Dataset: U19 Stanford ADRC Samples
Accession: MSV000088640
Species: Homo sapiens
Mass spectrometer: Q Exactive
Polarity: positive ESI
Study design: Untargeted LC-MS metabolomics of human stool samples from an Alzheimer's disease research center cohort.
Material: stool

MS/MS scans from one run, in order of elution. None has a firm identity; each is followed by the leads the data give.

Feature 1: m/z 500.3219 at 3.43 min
strong (>30%): 411.2530 [C26H35O4+ (H11NO4 lost)] 429.2635 [C26H37O5+ (H9NO3 lost)] 383.2584 [C25H35O3+ (CH11NO5 lost)] 393.2426 369.2422 [C24H33O3+ (C2H13NO5 lost)] 99.0441 [C5H7O2+] 351.2315 [C24H31O2+ (C2H15NO6 lost)] 412.2561 447.2735 [C26H39O6+ (2 H2O + NH3 lost)]
medium (5-30%): 191.1433 [C13H19O+] 180.1022 [C10H14NO2+] 365.2477 [C25H33O2+ (CH13NO6 lost)] 387.2525 [C24H35O4+ (C2H11NO4 lost)] 233.1536 [C15H21O2+] 430.2672 309.1851 209.1540 [C13H21O2+] 133.1015 [C10H13+] 107.0856 [C8H11+] 351.1963 401.2695 [C25H37O4+ (CH9NO4 lost)] 121.1013 [C9H13+] 311.2005 191.1067 [C12H15O2+] 227.1430 [C16H19O+] 295.1692 175.1121 [C12H15O+] 384.2614 245.1540 [C16H21O2+] 394.2461 375.2315 171.1168 [C13H15+] 147.1169 [C11H15+] 371.2217 [C23H31O4+ (C3H15NO4 lost)] 173.0965 [C12H13O+] 327.1962
Result: Best ion formula, uncertain: C26H46NO8+.

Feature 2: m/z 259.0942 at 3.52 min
strong (>30%): 259.0944 [C13H16NaO4+ (precursor)]
medium (5-30%): 113.0597 [C6H9O2+ (C7H7NaO2 lost)] 95.0856 [C7H11+ (C6H5NaO4 lost)] 111.0806 [C7H11O+ (C6H5NaO3 lost)] 241.1436 123.0806 [C8H11O+ (C5H5NaO3 lost)] 225.1487 105.0698 [C8H9+ (C5H7NaO4 lost)] 207.1380 99.0442 [C5H7O2+ (C8H9NaO2 lost)] 223.1330 119.0857 [C9H11+ (C4H5NaO4 lost)] 109.1015 [C8H13+ (C5H3NaO4 lost)] 121.1015 [C9H13+ (C4H3NaO4 lost)] 81.0701 [C6H9+ (C7H7NaO4 lost)] 183.1018 [C10H15O3+ (C3HNaO lost)] 141.0913 [C8H13O2+ (C5H3NaO2 lost)] 155.1070 [C9H15O2+ (C4HNaO2 lost)] 95.0493 [C6H7O+ (C7H9NaO3 lost)] 85.0650 [C5H9O+ (C8H7NaO3 lost)] 169.0863 [C9H13O3+ (C4H3NaO lost)] 223.1699 97.1013 [C7H13+ (C6H3NaO4 lost)] 195.1390 179.1434 207.1018 [C12H15O3+ (CHNaO lost)] 125.0966 [C8H13O+ (C5H3NaO3 lost)] 91.8918 97.0649 [C6H9O+ (C7H7NaO3 lost)] 149.9880 69.0702 [C5H9+ (C8H7NaO4 lost)] 125.0599 [C7H9O2+ (C6H7NaO2 lost)] 187.9919 88.1214 147.0806 [C10H11O+ (C3H5NaO3 lost)] 83.0853 [C6H11+ (C7H5NaO4 lost)]
Result: Best ion formula, uncertain: C13H16NaO4+. Another ion of the same compound would help confirm this.

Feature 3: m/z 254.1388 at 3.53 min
strong (>30%): 167.0857 112.0758 191.1070 [C12H15O2+ (CH5NO2 lost)] 219.1017 [C13H15O3+ (H2O + NH3 lost)]
medium (5-30%): 254.1385 [C13H20NO4+ (precursor)] 125.0599 [C7H9O2+ (C6H11NO2 lost)] 87.0442 [C4H7O2+ (C9H13NO2 lost)] 99.0807 [C6H11O+ (C7H9NO3 lost)] 95.0857 [C7H11+ (C6H9NO4 lost)] 97.0649 [C6H9O+ (C7H11NO3 lost)] 163.0757 [C10H11O2+ (C3H9NO2 lost)] 121.1015 [C9H13+ (C4H7NO4 lost)] 81.0702 [C6H9+ (C7H11NO4 lost)] 137.0967 [C9H13O+ (C4H7NO3 lost)] 109.1015 [C8H13+ (C5H7NO4 lost)] 109.0651 [C7H9O+ (C6H11NO3 lost)] 145.1018 [C11H13+ (C2H7NO4 lost)] 93.0702 [C7H9+ (C6H11NO4 lost)] 237.1124 [C13H17O4+ (NH3 lost)] 107.0859 [C8H11+ (C5H9NO4 lost)] 123.0809 [C8H11O+ (C5H9NO3 lost)] 149.0967 [C10H13O+ (C3H7NO3 lost)] 133.1016 [C10H13+ (C3H7NO4 lost)] 69.0703 [C5H9+ (C8H11NO4 lost)] 179.1072 [C11H15O2+ (C2H5NO2 lost)] 86.0603 159.1171 [C12H15+ (CH5NO4 lost)] 135.1174 [C10H15+ (C3H5NO4 lost)]
weak (<5%): 67.0547 [C5H7+ (C8H13NO4 lost)] 119.0859 [C9H11+ (C4H9NO4 lost)] 220.1056 237.1494 177.1279 [C12H17O+ (CH3NO3 lost)] 191.1437 71.0859 [C5H11+ (C8H9NO4 lost)] 79.0544 [C6H7+ (C7H13NO4 lost)]
Result: Ion formula C13H20NO4+; adduct and structure open.
